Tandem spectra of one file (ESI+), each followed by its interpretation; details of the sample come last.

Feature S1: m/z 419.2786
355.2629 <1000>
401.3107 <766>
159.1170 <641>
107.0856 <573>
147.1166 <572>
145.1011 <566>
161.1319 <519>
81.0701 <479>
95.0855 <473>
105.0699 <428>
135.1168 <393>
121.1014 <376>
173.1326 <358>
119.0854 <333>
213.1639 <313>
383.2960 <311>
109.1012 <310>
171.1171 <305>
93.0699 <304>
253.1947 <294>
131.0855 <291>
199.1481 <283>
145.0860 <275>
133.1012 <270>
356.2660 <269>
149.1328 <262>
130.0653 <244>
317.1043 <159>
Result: C25H39O5+; most likely C25H38O5 as [M+H]+. No structure assigned. It comes off at 4.4 min.
Annotated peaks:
81.0701 = C6H9+
93.0699 = C7H9+
95.0855 = C7H11+
105.0699 = C8H9+
107.0856 = C8H11+
109.1012 = C8H13+
119.0854 = C9H11+
121.1014 = C9H13+
131.0855 = C10H11+
133.1012 = C10H13+
135.1168 = C10H15+
145.0860 = C7H13O3+
145.1011 = C11H13+
147.1166 = C11H15+
149.1328 = C11H17+
159.1170 = C12H15+
161.1319 = C12H17+
171.1171 = C13H15+
173.1326 = C13H17+
199.1481 = C15H19+
213.1639 = C16H21+
253.1947 = C19H25+
355.2629 = C24H35O2+ (CH2O2 + H2O lost)
Candidates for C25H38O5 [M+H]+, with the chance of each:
CC(CCC(=O)O)C1CCC2C3CCC4CC(OC=O)CCC4(C)C3C(=O)CC12C, p=0.06
CC(CCC(=O)O)C1CCC2C3C(=O)CC4CC(OC=O)CCC4(C)C3CCC12C, p=0.06
CC(CCC(=O)O)C1CCC2C3CCC4CC(OC=O)CCC4(C)C3CC(=O)C12C, p=0.04
CC(CCC(=O)O)C1CCC2C3C(OC=O)CC4=CC(O)CCC4(C)C3CCC12C, p=0.03
other, p=0.81

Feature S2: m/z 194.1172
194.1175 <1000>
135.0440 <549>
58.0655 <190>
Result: Tentatively (4-carboxyphenyl)methyl-trimethylazanium, C[N+](C)(C)Cc1ccc(C(=O)O)cc1 (C11H16NO2, [M]+). It comes off at 4.5 min.
Annotated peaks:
58.0655 = C3H8N+
135.0440 = C8H7O2+ (C3H9N lost)
194.1175 = C11H16NO2+ (precursor)
Candidates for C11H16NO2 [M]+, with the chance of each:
(4-carboxyphenyl)methyl-trimethylazanium, C[N+](C)(C)Cc1ccc(C(=O)O)cc1, p=0.58
(3-carboxyphenyl)methyl-trimethylazanium, C[N+](C)(C)Cc1cccc(C(=O)O)c1, p=0.06
other, p=0.36

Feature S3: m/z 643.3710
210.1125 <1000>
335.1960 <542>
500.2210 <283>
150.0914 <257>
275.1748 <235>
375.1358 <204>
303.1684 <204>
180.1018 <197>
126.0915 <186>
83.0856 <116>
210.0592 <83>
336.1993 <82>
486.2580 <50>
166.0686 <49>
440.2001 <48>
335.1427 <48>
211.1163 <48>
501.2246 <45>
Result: Fragments with one fitting formula: 150.0914 C9H12NO+, 126.0915 C7H12NO+, 83.0856 C6H11+. Formula: undetermined. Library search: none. It comes off at 4.5 min.

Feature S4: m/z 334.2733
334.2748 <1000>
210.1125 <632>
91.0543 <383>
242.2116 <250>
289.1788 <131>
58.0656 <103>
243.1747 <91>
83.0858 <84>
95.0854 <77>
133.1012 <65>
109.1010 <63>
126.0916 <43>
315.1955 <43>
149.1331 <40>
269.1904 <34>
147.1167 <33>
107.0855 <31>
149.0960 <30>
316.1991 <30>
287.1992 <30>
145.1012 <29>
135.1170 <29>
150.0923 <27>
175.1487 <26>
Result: C21H36NO2+; most likely C21H36NO2 as [M]+. No structure assigned. It comes off at 4.4 min.
Annotated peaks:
58.0656 = C3H8N+
83.0858 = C6H11+
91.0543 = C7H7+
95.0854 = C7H11+
107.0855 = C8H11+
109.1010 = C8H13+
126.0916 = C7H12NO+
133.1012 = C10H13+
135.1170 = C10H15+
145.1012 = C11H13+
147.1167 = C11H15+
149.0960 = C10H13O+
149.1331 = C11H17+
150.0923 = C9H12NO+
175.1487 = C13H19+
242.2116 = C14H28NO2+ (C7H8 lost)
334.2748 = C21H36NO2+ (precursor)
Candidates, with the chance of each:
C[N+](C)(CCCCCCCCCCCC(=O)O)Cc1ccccc1 as [M]+ (in silico), p=0.19
pregnenolone, CC(=O)C1CCC2C3CC=C4CC(O)CCC4(C)C3CCC12C as [M+NH4]+, p=0.04
other, p=0.77

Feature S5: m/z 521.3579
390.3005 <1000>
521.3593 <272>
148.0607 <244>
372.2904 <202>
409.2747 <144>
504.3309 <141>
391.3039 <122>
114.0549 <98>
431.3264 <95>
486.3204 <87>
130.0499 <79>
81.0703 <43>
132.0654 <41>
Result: Tentative composition C29H49N2O6+. This scan alone may not settle the call. It comes off at 4.5 min.
Annotated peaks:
81.0703 = C6H9+
114.0549 = C5H8NO2+
130.0499 = C5H8NO3+
132.0654 = C5H10NO3+
148.0607 = C5H10NO4+
372.2904 = C24H38NO2+
390.3005 = C24H40NO3+
409.2747 = C27H37O3+
431.3264 = C26H43N2O3+ (C3H6O3 lost)
486.3204 = C29H44NO5+ (H2O + NH3 lost)
504.3309 = C29H46NO6+ (NH3 lost)
521.3593 = C29H49N2O6+ (precursor)

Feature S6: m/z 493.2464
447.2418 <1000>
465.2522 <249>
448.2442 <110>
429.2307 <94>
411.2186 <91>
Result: Neutral losses: CO to 465.2522, CH2O2 to 447.2418. Candidate ion formulas, none certain: C32H33N2O3+ (88% of fragment height). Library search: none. It comes off at 4.4 min.

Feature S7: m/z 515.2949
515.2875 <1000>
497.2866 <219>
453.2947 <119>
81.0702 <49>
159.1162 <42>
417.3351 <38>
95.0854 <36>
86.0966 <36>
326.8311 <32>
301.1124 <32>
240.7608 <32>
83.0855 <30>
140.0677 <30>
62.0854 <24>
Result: Fragments with one fitting formula: 159.1162 C12H15+, 95.0854 C7H11+, 86.0966 C5H12N+, 83.0855 C6H11+, 81.0702 C6H9+. Possible markers: 86.0966 (leucine or isoleucine immonium). Formula: undetermined. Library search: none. It comes off at 4.4 min.

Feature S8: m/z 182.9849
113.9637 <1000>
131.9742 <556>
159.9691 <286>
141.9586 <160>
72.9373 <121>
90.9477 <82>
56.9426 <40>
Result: Reads as inorganic or metal-containing ion. It comes off at 4.4 min.

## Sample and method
Source: Rattus norvegicus
MS platform: maXis
Method: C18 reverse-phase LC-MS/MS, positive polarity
Material: feces
Data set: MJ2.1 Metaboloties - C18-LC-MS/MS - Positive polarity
